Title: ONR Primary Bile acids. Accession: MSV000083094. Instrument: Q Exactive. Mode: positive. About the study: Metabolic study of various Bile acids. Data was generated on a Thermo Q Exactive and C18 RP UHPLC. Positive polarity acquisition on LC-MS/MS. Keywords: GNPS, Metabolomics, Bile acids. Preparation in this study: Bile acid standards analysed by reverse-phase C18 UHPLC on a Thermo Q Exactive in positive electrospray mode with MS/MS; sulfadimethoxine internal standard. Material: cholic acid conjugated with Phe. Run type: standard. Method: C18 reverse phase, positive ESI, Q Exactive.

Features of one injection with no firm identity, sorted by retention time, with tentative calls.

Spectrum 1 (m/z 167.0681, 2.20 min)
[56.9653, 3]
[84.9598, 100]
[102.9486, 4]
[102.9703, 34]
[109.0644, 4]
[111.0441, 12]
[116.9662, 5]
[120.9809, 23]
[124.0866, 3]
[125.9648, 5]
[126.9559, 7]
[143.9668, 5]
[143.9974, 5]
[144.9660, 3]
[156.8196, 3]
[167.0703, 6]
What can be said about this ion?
Likely inorganic or metal-containing ion. Estimated probability 0.80.

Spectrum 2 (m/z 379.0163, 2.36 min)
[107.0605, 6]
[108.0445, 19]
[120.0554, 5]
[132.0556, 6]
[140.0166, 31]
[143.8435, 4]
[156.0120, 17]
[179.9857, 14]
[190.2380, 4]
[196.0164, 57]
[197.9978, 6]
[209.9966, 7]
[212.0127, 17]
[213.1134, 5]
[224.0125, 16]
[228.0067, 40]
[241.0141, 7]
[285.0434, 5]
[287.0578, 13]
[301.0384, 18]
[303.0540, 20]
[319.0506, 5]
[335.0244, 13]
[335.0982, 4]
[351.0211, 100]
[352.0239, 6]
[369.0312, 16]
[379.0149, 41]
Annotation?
Mass differences fit CO to 351.0211. Formula candidates: C14H11N4O5S2+ (84% of fragment height).

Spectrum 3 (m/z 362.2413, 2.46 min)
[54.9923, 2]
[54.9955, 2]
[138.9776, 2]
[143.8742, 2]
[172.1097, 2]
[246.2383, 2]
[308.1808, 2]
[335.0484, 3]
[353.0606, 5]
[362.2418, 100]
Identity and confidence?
The ion is C18H33N3NaO3+. Another ion of the same compound would help confirm this.

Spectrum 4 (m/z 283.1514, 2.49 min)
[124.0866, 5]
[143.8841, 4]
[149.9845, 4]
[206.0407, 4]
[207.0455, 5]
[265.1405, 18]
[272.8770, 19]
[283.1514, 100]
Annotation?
Mass differences fit H2O to 265.1405.

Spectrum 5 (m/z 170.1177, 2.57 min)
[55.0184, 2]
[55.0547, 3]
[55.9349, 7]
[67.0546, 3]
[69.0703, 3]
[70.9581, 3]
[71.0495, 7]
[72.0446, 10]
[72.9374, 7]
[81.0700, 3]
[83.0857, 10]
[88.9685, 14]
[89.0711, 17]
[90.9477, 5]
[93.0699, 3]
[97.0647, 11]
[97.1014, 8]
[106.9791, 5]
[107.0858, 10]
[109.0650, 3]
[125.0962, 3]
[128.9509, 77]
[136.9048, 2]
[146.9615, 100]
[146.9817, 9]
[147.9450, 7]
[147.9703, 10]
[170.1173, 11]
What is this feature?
The ion is C9H16NO2+. Some main peaks are unassigned, so the spectrum may be mixed.

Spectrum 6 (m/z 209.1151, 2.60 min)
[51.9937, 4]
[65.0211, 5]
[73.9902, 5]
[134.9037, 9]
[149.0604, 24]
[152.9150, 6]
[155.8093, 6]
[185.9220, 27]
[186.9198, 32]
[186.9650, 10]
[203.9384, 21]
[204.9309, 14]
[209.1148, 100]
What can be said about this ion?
Best ion formula, uncertain: C10H18NaO3+. The call may need more than this one scan. Some main peaks are unassigned, so the spectrum may be mixed.

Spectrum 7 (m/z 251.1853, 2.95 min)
[57.0339, 9] = C3H5O+
[59.0496, 100] = C3H7O+
[84.9599, 6]
[117.0911, 24] = C6H13O2+
[223.0134, 11]
[224.9924, 6]
[229.0299, 3]
[231.0084, 2]
[241.0233, 18]
[243.0029, 3]
What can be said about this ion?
Tentatively Tetrapropylene glycol, CC(O)COC(C)COC(C)COC(C)CO (C12H26O5, [M+H]+). Likely class: Organooxygen compounds. Estimated probability 0.50.
Ranked candidates for C12H26O5 [M+H]+: 50% Tetrapropylene glycol, CC(O)COC(C)COC(C)COC(C)CO | 7% CC(O)COCC(C)OC(C)COCC(C)O | 6% 1-[2-[2-(2-hydroxypropoxy)propoxy]propoxy]propan-2-ol, CC(O)COCC(C)OCC(C)OCC(C)O | 4% 3-[3-[3-(3-hydroxypropoxy)propoxy]propoxy]propan-1-ol, OCCCOCCCOCCCOCCCO | 33% none of these

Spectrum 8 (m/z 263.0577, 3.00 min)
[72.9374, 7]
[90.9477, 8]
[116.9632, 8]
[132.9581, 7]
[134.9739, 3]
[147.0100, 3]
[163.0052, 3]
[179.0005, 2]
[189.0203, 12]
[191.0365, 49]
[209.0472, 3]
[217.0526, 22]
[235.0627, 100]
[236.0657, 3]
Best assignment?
Probably not a sample metabolite as such: iron adduct ion, FeC9H19O5+. Estimated probability 0.91.

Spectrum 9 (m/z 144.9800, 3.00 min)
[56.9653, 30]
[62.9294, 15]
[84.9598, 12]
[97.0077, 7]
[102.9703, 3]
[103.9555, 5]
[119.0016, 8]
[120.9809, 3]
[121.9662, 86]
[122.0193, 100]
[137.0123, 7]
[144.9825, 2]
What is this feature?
Likely inorganic or metal-containing ion. Estimated probability 0.80.

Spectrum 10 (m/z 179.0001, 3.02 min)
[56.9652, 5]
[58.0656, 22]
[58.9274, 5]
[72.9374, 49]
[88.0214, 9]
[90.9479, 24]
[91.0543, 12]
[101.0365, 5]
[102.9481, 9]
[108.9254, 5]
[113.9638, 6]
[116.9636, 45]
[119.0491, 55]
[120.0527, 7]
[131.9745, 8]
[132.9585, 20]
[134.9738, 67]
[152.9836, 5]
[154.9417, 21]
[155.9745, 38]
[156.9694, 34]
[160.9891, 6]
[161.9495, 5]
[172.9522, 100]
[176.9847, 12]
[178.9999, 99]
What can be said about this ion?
Likely inorganic or metal-containing ion. Estimated probability 0.80.

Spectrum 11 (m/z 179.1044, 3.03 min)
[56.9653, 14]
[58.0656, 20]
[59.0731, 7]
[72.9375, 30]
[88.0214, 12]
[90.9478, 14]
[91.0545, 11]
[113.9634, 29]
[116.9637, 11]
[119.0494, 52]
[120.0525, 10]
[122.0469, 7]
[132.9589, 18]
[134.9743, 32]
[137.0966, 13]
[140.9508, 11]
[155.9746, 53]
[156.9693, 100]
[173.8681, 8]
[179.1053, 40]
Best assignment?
Unassigned.

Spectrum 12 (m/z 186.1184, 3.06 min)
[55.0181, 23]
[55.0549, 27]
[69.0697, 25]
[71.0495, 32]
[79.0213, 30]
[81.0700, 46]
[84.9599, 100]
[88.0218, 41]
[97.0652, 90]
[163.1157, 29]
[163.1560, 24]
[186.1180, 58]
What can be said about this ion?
No annotation.

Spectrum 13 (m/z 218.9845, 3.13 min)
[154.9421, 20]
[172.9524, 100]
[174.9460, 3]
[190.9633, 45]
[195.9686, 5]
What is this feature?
Likely inorganic or metal-containing ion. Estimated probability 0.80.

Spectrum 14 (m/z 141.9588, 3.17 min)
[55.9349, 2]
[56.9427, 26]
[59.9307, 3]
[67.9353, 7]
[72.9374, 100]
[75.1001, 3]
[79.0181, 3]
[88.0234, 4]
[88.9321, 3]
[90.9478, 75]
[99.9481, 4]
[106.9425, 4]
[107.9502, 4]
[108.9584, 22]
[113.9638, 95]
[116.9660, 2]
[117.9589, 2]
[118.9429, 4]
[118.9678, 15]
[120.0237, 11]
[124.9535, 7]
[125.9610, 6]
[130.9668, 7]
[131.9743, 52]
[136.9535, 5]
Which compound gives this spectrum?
Likely inorganic or metal-containing ion. Estimated probability 0.80.

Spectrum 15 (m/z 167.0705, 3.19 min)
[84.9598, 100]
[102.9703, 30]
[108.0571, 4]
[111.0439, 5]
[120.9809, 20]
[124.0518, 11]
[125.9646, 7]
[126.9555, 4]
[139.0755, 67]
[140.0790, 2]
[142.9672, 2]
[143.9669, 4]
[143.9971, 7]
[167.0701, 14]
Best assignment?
Best ion formula, uncertain: C9H11O3+. Some main peaks are unassigned, so the spectrum may be mixed.

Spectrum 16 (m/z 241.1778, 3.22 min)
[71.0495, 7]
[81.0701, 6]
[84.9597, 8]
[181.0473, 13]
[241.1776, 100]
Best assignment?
Best ion formula, uncertain: C12H26NaO3+.

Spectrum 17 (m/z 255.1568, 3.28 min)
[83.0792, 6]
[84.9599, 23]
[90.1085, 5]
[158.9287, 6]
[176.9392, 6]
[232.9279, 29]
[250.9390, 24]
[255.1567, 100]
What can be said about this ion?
Likely inorganic or metal-containing ion. Estimated probability 0.80.

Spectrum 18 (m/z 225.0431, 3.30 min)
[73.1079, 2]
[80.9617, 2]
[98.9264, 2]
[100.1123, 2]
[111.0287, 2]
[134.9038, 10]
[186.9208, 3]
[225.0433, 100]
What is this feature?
Likely inorganic or metal-containing ion. Estimated probability 0.65.

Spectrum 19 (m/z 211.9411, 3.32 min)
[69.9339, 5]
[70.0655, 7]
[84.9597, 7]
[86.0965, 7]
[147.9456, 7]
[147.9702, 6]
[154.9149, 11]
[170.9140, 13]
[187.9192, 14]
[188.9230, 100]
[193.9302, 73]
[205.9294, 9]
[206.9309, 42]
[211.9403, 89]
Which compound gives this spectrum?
Likely inorganic or metal-containing ion. Estimated probability 0.80.
